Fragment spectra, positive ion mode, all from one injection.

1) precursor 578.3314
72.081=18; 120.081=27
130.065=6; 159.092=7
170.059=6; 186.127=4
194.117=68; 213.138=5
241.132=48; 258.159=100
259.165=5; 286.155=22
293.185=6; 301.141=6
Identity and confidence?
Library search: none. Formula: undetermined. Low-mass fragments fit 159.092 C10H11N2+, 130.065 C9H8N+, 120.081 C8H10N+, 72.081 C4H10N+. Possible markers: 120.081 (phenylalanine immonium). Eluted at 8.0 min.

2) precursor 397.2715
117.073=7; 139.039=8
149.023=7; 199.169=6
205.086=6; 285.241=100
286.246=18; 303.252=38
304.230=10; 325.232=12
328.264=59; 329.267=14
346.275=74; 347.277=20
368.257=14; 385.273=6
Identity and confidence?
Ion formula probably C26H37O3+. This scan alone may not settle the call. Some main peaks are unassigned, so the spectrum may be mixed. Eluted at 10.4 min.

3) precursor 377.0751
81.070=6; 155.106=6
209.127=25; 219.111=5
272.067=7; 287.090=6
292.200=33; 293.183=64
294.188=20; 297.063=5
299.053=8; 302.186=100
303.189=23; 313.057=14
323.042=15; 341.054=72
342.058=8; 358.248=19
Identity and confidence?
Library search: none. Formula: undetermined. Low-mass fragments fit 155.106 C9H15O2+, 81.070 C6H9+. Eluted at 9.0 min.

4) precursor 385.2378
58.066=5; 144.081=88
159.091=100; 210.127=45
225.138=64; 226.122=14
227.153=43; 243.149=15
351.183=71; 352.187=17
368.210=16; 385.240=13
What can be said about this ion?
C25H29N4+; most likely C25H28N4 as [M+H]+. No structure assigned. Confidence 0.79. Eluted at 7.8 min.
Fragment ions: m/z 385.240 C25H29N4+ (precursor) | m/z 368.210 C25H26N3+ | m/z 227.153 C15H19N2+ | m/z 226.122 C13H14N4+• | m/z 225.138 C15H17N2+ | m/z 210.127 C15H16N+ | m/z 159.091 C10H11N2+ | m/z 144.081 C10H10N+ | m/z 58.066 C3H8N+

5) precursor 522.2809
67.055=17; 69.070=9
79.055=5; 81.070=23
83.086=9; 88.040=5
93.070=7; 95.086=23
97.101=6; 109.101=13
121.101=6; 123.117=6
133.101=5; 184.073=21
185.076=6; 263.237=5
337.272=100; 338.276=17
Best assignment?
A weak lead: LPS 18:2, C24H44NO9P, [M+H]+. Confidence 0.52. Eluted at 9.1 min.
Fragment ions: m/z 337.272 C21H37O3+ | m/z 263.237 C18H31O+ | m/z 184.073 C5H15NO4P+ | m/z 133.101 C10H13+ | m/z 123.117 C9H15+ | m/z 121.101 C9H13+ | m/z 109.101 C8H13+ | m/z 97.101 C7H13+ | m/z 95.086 C7H11+ | m/z 93.070 C7H9+ | m/z 88.040 C3H6NO2+ | m/z 83.086 C6H11+ | m/z 81.070 C6H9+ | m/z 79.055 C6H7+ | m/z 69.070 C5H9+ | m/z 67.055 C5H7+

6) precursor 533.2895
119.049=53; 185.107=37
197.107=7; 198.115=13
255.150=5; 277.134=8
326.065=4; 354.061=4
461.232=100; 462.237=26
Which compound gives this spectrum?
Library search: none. Tentative formulas, best first: C34H37N4O2+ (score 0.10, explains 69%). Eluted at 8.9 min.

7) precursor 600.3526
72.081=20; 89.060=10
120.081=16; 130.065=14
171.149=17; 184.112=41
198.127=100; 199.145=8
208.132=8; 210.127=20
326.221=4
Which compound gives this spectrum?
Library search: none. Formula: undetermined. Low-mass fragments fit 130.065 C9H8N+, 120.081 C8H10N+, 89.060 C4H9O2+, 72.081 C4H10N+. Possible markers: 120.081 (phenylalanine immonium). Eluted at 10.2 min.

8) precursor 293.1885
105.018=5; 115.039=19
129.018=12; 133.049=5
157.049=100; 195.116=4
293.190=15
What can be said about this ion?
Ion formula probably C21H25O+. This scan alone may not settle the call. Some main peaks are unassigned, so the spectrum may be mixed. Eluted at 10.2 min.

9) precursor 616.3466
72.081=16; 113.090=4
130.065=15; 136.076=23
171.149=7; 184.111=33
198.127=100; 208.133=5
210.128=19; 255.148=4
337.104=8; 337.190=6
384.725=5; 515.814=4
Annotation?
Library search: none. Formula: undetermined. Low-mass fragments fit 136.076 C8H10NO+, 130.065 C9H8N+, 72.081 C4H10N+. Possible markers: 136.076 (tyrosine immonium), 130.065 (indole methylene). Eluted at 9.6 min.

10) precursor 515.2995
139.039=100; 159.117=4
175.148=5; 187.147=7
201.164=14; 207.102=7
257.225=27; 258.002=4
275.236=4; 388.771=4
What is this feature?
C30H43O7+; most likely C30H42O7 as [M+H]+. No structure assigned. Confidence 0.73. Eluted at 10.2 min.
Possible structures for C30H42O7 [M+H]+ (probability): Sartorypyrone B, CC(=O)OC1CC2(C)C(CCC3(C)C4Cc5c(oc(C)cc5=O)OC4(C)CCC32)C(C)(C)C1OC(C)=O, p=30% | 1-acetoxychevalone C, CC(=O)OC1CC(OC(C)=O)C2(C)C(CCC3(C)C4Cc5c(oc(C)cc5=O)OC4(C)CCC32)C1(C)C, p=10% | something else, p=60%
Fragment ions: m/z 275.236 C19H31O+ | m/z 257.225 C19H29+ | m/z 207.102 C12H15O3+ | m/z 201.164 C15H21+ | m/z 175.148 C13H19+ | m/z 159.117 C12H15+ | m/z 139.039 C7H7O3+

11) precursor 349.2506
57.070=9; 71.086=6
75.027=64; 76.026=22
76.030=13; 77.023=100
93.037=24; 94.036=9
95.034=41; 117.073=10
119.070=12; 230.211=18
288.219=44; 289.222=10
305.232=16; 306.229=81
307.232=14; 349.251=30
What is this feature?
Ion formula probably C25H33O+. This scan alone may not settle the call. Some main peaks are unassigned, so the spectrum may be mixed. Eluted at 10.3 min.

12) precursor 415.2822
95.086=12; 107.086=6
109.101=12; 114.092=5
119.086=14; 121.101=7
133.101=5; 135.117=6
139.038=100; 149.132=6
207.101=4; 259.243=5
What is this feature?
C26H39O4+; most likely C26H38O4 as [M+H]+. No structure assigned. Confidence 0.84. Eluted at 10.4 min.
Possible structures for C26H38O4 [M+H]+ (probability): Chevalone E, Cc1cc(=O)c2c(o1)OC1(C)CCC3C(C)(CCC4C(C)(C)C(O)CCC43C)C1C2, p=7% | Sartorypyrone C, CC1=C(Cc2c(O)cc(C)oc2=O)C2(C)CCC3C(C)(C)C(O)CCC3(C)C2CC1, p=6% | sartorypyrone D, C=C1CCC(O)C(C)(C)C1CCC(C)=CCCC(C)=CCc1c(O)cc(C)oc1=O, p=6% | something else, p=81%
Fragment ions: m/z 259.243 C19H31+ | m/z 207.101 C12H15O3+ | m/z 149.132 C11H17+ | m/z 139.038 C7H7O3+ | m/z 135.117 C10H15+ | m/z 133.101 C10H13+ | m/z 121.101 C9H13+ | m/z 119.086 C9H11+ | m/z 109.101 C8H13+ | m/z 107.086 C8H11+ | m/z 95.086 C7H11+

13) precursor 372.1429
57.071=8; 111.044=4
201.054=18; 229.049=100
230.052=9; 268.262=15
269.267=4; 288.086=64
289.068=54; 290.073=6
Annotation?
Ion formula probably C20H22NO6+. Confidence 0.61. Eluted at 8.8 min.
Fragment ions: m/z 288.086 C15H14NO5+ | m/z 229.049 C13H9O4+ | m/z 201.054 C12H9O3+ | m/z 111.044 C6H7O2+ | m/z 57.071 C4H9+

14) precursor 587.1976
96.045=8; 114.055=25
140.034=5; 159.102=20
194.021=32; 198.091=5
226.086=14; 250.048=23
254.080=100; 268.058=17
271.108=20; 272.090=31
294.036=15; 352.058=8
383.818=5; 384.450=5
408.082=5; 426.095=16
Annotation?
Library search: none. Formula: undetermined. Low-mass fragments fit 159.102 C8H15O3+, 140.034 C6H6NO3+, 114.055 C5H8NO2+, 96.045 C5H6NO+. Eluted at 8.6 min.

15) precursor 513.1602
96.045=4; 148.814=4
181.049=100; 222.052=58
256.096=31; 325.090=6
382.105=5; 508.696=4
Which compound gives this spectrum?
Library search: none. Tentative formulas, best first: C24H25N4O9+ (score 0.09, explains 75%). Eluted at 7.7 min.

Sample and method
Organisms in the study include: Bacteria, Fungi
Acquired on: Q Exactive Plus
Study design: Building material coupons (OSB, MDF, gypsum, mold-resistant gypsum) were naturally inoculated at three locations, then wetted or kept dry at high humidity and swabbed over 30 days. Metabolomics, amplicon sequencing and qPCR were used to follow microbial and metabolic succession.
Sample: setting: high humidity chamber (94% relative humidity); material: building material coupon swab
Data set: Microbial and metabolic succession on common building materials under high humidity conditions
Tags: metabolomics, built environment
Accession: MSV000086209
